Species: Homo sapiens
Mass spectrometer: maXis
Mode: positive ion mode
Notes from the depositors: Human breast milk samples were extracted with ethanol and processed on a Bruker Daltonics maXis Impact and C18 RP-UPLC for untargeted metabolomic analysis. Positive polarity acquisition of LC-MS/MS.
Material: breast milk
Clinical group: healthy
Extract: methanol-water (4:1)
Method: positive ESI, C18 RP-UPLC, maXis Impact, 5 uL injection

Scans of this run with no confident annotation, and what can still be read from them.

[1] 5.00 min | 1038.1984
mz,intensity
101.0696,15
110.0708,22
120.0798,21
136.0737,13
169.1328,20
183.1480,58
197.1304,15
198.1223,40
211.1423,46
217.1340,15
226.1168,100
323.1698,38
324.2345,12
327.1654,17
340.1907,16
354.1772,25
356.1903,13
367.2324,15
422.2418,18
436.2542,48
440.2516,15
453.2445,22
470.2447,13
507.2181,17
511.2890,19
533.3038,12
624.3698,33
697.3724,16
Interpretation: By mass alone: 120.0798 C8H10N+, 110.0708 C5H8N3+. Formula: undetermined. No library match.

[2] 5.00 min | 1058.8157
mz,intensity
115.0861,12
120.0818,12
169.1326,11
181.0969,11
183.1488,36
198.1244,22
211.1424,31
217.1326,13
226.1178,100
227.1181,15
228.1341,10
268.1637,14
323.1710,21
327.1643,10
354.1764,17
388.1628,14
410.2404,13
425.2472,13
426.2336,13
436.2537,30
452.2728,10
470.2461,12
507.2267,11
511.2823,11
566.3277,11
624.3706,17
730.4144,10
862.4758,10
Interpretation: By mass alone: 115.0861 C5H11N2O+. Formula: undetermined. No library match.

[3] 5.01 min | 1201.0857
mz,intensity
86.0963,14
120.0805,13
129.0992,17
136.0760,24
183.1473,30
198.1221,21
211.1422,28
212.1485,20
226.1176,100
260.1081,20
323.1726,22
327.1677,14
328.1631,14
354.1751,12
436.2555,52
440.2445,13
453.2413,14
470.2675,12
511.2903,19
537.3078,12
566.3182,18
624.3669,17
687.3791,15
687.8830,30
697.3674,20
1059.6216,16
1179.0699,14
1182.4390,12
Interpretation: By mass alone: 136.0760 C8H10NO+, 120.0805 C8H10N+, 86.0963 C5H12N+. Formula: undetermined. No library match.

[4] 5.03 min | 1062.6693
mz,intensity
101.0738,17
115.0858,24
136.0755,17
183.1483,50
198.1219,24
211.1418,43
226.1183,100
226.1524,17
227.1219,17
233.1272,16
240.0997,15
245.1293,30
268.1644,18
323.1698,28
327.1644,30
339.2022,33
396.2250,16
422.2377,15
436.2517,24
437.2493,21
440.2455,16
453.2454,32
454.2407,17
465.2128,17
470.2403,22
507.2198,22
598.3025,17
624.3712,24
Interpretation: By mass alone: 136.0755 C8H10NO+, 115.0858 C5H11N2O+. Formula: undetermined. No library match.

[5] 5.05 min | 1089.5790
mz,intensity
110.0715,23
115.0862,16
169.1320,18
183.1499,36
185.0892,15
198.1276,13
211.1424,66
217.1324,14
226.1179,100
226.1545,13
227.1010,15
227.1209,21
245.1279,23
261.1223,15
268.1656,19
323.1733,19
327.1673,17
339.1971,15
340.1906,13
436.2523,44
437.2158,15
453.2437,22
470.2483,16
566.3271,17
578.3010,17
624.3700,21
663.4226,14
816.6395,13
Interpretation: By mass alone: 115.0862 C5H11N2O+. Formula: undetermined. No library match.

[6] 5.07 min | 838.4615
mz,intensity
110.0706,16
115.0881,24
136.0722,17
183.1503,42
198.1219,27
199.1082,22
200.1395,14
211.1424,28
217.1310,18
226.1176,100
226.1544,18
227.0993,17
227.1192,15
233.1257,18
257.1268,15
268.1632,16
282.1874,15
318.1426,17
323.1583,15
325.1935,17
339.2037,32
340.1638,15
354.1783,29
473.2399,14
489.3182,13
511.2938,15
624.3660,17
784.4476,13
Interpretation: By mass alone: 110.0706 C5H8N3+. Formula: undetermined. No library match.

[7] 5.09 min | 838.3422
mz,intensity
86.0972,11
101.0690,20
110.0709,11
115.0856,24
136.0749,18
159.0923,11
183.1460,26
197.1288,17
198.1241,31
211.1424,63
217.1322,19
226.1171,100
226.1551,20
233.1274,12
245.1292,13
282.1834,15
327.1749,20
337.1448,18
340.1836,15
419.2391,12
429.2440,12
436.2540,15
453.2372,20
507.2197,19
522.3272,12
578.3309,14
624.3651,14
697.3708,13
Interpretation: By mass alone: 115.0856 C5H11N2O+, 110.0709 C5H8N3+. Formula: undetermined. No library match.

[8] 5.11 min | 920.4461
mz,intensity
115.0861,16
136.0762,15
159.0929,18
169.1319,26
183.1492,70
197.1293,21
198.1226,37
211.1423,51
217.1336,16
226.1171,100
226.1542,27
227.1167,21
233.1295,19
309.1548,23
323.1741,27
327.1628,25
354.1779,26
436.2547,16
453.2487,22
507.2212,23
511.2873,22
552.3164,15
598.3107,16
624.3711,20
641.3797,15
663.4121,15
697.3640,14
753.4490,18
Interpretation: By mass alone: 115.0861 C5H11N2O+. Formula: undetermined. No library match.

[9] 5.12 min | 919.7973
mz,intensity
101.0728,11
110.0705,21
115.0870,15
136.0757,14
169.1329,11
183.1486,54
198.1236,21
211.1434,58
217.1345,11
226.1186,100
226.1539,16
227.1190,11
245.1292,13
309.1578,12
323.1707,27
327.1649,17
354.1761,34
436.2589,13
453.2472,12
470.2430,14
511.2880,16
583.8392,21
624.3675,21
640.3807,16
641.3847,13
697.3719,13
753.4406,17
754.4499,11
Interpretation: By mass alone: 136.0757 C8H10NO+, 115.0870 C5H11N2O+, 110.0705 C5H8N3+. Formula: undetermined. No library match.

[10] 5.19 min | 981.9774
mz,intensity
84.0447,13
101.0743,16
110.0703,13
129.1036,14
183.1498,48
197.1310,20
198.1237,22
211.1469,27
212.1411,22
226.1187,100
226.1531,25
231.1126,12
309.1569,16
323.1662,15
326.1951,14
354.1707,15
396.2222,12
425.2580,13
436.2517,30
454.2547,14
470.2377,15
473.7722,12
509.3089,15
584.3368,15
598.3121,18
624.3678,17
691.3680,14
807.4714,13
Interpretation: By mass alone: 110.0703 C5H8N3+, 84.0447 C4H6NO+. Formula: undetermined. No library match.

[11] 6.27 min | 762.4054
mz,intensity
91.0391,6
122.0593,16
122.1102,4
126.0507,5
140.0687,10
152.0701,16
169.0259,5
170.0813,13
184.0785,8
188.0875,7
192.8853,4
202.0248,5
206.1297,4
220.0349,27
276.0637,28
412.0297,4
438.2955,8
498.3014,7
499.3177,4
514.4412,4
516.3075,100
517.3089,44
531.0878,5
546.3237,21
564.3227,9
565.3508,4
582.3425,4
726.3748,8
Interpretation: By mass alone: 170.0813 C8H12NO3+, 91.0391 C3H7O3+. Formula: undetermined. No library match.

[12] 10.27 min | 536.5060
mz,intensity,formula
105.0758,6,
168.0703,6,
175.1415,5,
191.1753,5,
217.0004,5,
218.0145,5,
250.2531,13,C17H32N+
251.0496,8,
252.2671,5,C17H34N+
262.2533,100,C18H32N+
263.2589,42,
264.2685,13,C18H34N+
265.2883,6,C19H37+
280.2626,16,C18H34NO+
281.2921,5,
282.2810,50,
283.2794,6,
309.1023,5,
363.1695,7,
372.1021,5,
471.0168,8,
475.2990,6,
Interpretation: A weak lead: Cer 34:2;O2, C34H65NO3, [M+H]+.
